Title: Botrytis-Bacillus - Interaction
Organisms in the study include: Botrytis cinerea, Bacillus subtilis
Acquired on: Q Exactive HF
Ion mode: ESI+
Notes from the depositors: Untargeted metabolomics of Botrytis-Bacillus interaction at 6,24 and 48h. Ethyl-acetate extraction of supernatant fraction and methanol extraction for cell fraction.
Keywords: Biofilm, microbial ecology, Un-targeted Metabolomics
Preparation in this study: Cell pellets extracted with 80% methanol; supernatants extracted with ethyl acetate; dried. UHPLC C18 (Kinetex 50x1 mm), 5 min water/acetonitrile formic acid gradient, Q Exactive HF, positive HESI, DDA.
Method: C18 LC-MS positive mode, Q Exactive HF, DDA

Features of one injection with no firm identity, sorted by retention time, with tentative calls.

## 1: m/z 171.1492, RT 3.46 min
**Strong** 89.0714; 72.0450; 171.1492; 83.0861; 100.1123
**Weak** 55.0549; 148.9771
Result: Likely formula C9H18N2O ([M+H]+, ion C9H19N2O+).
Peak assignments: 55.0549 = C4H7+ | 72.0450 = C3H6NO+ (loss of C6H13N) | 83.0861 = C6H11+ (loss of C3H8N2O) | 89.0714 = C3H9N2O+ (loss of C6H10) | 100.1123 = C6H14N+ (loss of C3H5NO) | 171.1492 = C9H19N2O+ (precursor)
Candidates for C9H18N2O [M+H]+, with the chance of each: 3-Cyclohexyl-1,1-dimethylurea, CN(C)C(=O)NC1CCCCC1 (0.28) | not listed (0.72)

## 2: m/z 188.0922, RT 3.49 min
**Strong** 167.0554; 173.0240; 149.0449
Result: Reads as siloxane background ion.

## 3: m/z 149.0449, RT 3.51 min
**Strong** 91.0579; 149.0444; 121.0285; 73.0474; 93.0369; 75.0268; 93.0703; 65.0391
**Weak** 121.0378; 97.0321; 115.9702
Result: Tentative composition C5H9O5+. This scan alone may not settle the call. Some main peaks are unassigned, so the spectrum may be mixed.

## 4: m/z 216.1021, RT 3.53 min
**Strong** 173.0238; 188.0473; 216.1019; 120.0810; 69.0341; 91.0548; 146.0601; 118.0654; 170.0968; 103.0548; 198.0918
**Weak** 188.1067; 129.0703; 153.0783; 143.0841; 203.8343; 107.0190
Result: Tentative composition C13H14NO2+.
Peak assignments: 69.0341 = C4H5O+ | 91.0548 = C7H7+ | 103.0548 = C8H7+ | 118.0654 = C8H8N+ (loss of C5H6O2) | 120.0810 = C8H10N+ (loss of C5H4O2) | 129.0703 = C10H9+ (loss of C3H5NO2) | 146.0601 = C9H8NO+ (loss of C4H6O) | 170.0968 = C12H12N+ (loss of CH2O2) | 188.1067 = C12H14NO+ (loss of CO) | 198.0918 = C13H12NO+ (loss of H2O) | 216.1019 = C13H14NO2+ (precursor)

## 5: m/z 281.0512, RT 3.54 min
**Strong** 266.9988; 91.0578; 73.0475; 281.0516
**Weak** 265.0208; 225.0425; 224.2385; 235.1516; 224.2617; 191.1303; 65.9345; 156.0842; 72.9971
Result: Reads as siloxane background ion.

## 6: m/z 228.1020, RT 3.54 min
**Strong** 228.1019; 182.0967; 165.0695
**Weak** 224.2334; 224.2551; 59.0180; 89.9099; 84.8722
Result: Likely formula C14H13NO2 ([M+H]+, ion C14H14NO2+).
Peak assignments: 165.0695 = C13H9+ (loss of CH5NO2) | 182.0967 = C13H12N+ (loss of CH2O2) | 228.1019 = C14H14NO2+ (precursor)

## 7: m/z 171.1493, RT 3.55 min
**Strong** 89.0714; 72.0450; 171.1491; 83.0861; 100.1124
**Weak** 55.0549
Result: Likely formula C9H18N2O ([M+H]+, ion C9H19N2O+).
Peak assignments: 55.0549 = C4H7+ | 72.0450 = C3H6NO+ (loss of C6H13N) | 83.0861 = C6H11+ (loss of C3H8N2O) | 89.0714 = C3H9N2O+ (loss of C6H10) | 100.1124 = C6H14N+ (loss of C3H5NO) | 171.1491 = C9H19N2O+ (precursor)
Candidates for C9H18N2O [M+H]+, with the chance of each: 3-Cyclohexyl-1,1-dimethylurea, CN(C)C(=O)NC1CCCCC1 (0.28) | not listed (0.72)

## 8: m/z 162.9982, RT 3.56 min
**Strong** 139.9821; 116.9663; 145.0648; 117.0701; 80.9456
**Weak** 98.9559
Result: Reads as inorganic or metal-containing ion.

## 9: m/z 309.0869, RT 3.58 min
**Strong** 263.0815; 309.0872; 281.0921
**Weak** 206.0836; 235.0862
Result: [M+H]+ of C17H12N2O4, probably Flazin, O=C(O)c1cc2c([nH]c3ccccc32)c(-c2ccc(CO)o2)n1.
Peak assignments: 263.0815 = C16H11N2O2+ (loss of CH2O2) | 281.0921 = C16H13N2O3+ (loss of CO) | 309.0872 = C17H13N2O4+ (precursor)
Candidates for C17H12N2O4 [M+H]+, with the chance of each: Flazin, O=C(O)c1cc2c([nH]c3ccccc32)c(-c2ccc(CO)o2)n1 (0.76) | not listed (0.24)

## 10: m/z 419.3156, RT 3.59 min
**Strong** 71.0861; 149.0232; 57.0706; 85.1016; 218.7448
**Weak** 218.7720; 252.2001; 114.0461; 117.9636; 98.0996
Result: Likely formula C26H42O4 ([M+H]+, ion C26H43O4+). Class: Benzene and substituted derivatives.
Peak assignments: 57.0706 = C4H9+ | 71.0861 = C5H11+ | 85.1016 = C6H13+ | 149.0232 = C8H5O3+
Candidates for C26H42O4 [M+H]+, with the chance of each: Diisononyl phthalate, CC(C)CCCCCCOC(=O)c1ccccc1C(=O)OCCCCCCC(C)C (0.30) | Bis(3,5,5-trimethylhexyl) phthalate, CC(CCOC(=O)c1ccccc1C(=O)OCCC(C)CC(C)(C)C)CC(C)(C)C (0.05) | bis(2,4-dimethylheptyl) benzene-1,2-dicarboxylate, CCCC(C)CC(C)COC(=O)c1ccccc1C(=O)OCC(C)CC(C)CCC (0.03) | not listed (0.62)

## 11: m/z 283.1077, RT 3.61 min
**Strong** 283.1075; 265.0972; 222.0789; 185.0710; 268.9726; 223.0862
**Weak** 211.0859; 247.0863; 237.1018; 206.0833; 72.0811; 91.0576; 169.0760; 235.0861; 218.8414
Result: Likely formula C16H14N2O3 ([M+H]+, ion C16H15N2O3+).
Peak assignments: 169.0760 = C11H9N2+ | 185.0710 = C11H9N2O+ (loss of C5H6O2) | 206.0833 = C14H10N2+• | 222.0789 = C14H10N2O+• | 223.0862 = C14H11N2O+ (loss of C2H4O2) | 235.0861 = C15H11N2O+ (loss of CH4O2) | 237.1018 = C15H13N2O+ (loss of CH2O2) | 247.0863 = C16H11N2O+ (loss of 2 H2O) | 265.0972 = C16H13N2O2+ (loss of H2O) | 283.1075 = C16H15N2O3+ (precursor)
Candidates, with the chance of each: O=C(CO)CCC(=O)c1nccc2c1[nH]c1ccccc12 as [M+H]+ (in silico) (0.13) | 3,4,5-trihydroxy-1-(9H-pyrido[3,4-b]indol-1-yl)pentan-1-one, O=C(CC(O)C(O)CO)c1nccc2c1[nH]c1ccccc12 as [M+H-H2O]+ (0.07) | OCC(O)C1C=C(O)c2nccc3c4ccccc4n1c23 as [M+H]+ (in silico) (0.03) | not listed (0.77)

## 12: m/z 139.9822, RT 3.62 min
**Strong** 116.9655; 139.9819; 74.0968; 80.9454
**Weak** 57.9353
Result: Reads as inorganic or metal-containing ion.

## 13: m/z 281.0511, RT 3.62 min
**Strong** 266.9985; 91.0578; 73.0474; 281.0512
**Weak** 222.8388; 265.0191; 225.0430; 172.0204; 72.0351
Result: Reads as siloxane background ion.

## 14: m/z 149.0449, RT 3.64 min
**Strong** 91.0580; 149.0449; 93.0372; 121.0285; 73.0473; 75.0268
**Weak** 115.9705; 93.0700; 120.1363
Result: Tentative composition C5H9O5+. This scan alone may not settle the call. Some main peaks are unassigned, so the spectrum may be mixed.

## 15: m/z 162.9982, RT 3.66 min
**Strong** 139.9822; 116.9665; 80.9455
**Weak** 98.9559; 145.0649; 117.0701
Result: Reads as inorganic or metal-containing ion.

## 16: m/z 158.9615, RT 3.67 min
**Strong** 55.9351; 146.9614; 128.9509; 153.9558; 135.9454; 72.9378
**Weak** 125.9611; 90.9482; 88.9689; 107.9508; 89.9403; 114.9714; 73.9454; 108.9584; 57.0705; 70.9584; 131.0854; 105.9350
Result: Reads as inorganic or metal-containing ion.

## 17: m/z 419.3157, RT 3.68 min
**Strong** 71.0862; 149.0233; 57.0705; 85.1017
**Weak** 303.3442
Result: Likely formula C26H42O4 ([M+H]+, ion C26H43O4+). Class: Benzene and substituted derivatives.
Peak assignments: 57.0705 = C4H9+ | 71.0862 = C5H11+ | 85.1017 = C6H13+ | 149.0233 = C8H5O3+
Candidates for C26H42O4 [M+H]+, with the chance of each: Diisononyl phthalate, CC(C)CCCCCCOC(=O)c1ccccc1C(=O)OCCCCCCC(C)C (0.30) | Bis(3,5,5-trimethylhexyl) phthalate, CC(CCOC(=O)c1ccccc1C(=O)OCCC(C)CC(C)(C)C)CC(C)(C)C (0.05) | bis(2,4-dimethylheptyl) benzene-1,2-dicarboxylate, CCCC(C)CC(C)COC(=O)c1ccccc1C(=O)OCC(C)CC(C)CCC (0.03) | not listed (0.62)

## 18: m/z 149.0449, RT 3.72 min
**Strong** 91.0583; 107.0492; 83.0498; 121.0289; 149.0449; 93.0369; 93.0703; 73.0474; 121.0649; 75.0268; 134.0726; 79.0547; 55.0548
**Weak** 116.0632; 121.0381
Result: Tentative composition C5H9O5+. Some main peaks are unassigned, so the spectrum may be mixed.

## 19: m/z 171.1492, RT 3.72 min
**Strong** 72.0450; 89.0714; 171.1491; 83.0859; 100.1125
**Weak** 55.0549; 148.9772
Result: Likely formula C9H18N2O ([M+H]+, ion C9H19N2O+).
Peak assignments: 55.0549 = C4H7+ | 72.0450 = C3H6NO+ (loss of C6H13N) | 83.0859 = C6H11+ (loss of C3H8N2O) | 89.0714 = C3H9N2O+ (loss of C6H10) | 100.1125 = C6H14N+ (loss of C3H5NO) | 171.1491 = C9H19N2O+ (precursor)
Candidates for C9H18N2O [M+H]+, with the chance of each: 3-Cyclohexyl-1,1-dimethylurea, CN(C)C(=O)NC1CCCCC1 (0.28) | not listed (0.72)

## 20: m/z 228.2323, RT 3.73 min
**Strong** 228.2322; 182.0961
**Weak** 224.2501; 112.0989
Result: Tentative composition C14H30NO+. This scan alone may not settle the call.

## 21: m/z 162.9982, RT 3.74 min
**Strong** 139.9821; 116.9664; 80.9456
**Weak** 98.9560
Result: Reads as inorganic or metal-containing ion.

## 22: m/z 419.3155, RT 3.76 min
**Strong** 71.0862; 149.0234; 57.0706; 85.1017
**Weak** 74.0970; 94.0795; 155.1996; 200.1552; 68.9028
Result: Likely formula C26H42O4 ([M+H]+, ion C26H43O4+). Class: Benzene and substituted derivatives.
Peak assignments: 57.0706 = C4H9+ | 71.0862 = C5H11+ | 85.1017 = C6H13+ | 149.0234 = C8H5O3+
Candidates for C26H42O4 [M+H]+, with the chance of each: Diisononyl phthalate, CC(C)CCCCCCOC(=O)c1ccccc1C(=O)OCCCCCCC(C)C (0.30) | Bis(3,5,5-trimethylhexyl) phthalate, CC(CCOC(=O)c1ccccc1C(=O)OCCC(C)CC(C)(C)C)CC(C)(C)C (0.05) | bis(2,4-dimethylheptyl) benzene-1,2-dicarboxylate, CCCC(C)CC(C)COC(=O)c1ccccc1C(=O)OCC(C)CC(C)CCC (0.03) | not listed (0.62)

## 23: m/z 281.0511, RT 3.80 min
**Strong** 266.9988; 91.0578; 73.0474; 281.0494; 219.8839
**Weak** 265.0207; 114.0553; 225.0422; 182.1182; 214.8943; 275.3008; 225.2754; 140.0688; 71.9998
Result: Reads as siloxane background ion.

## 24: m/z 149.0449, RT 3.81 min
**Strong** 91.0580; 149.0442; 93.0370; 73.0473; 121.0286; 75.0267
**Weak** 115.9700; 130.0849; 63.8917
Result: Tentative composition C5H9O5+. This scan alone may not settle the call. Some main peaks are unassigned, so the spectrum may be mixed.

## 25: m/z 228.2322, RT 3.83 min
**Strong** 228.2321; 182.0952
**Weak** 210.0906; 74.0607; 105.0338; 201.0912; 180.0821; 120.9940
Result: Composition C14H30NO+; not identified further. This scan alone may not settle the call.
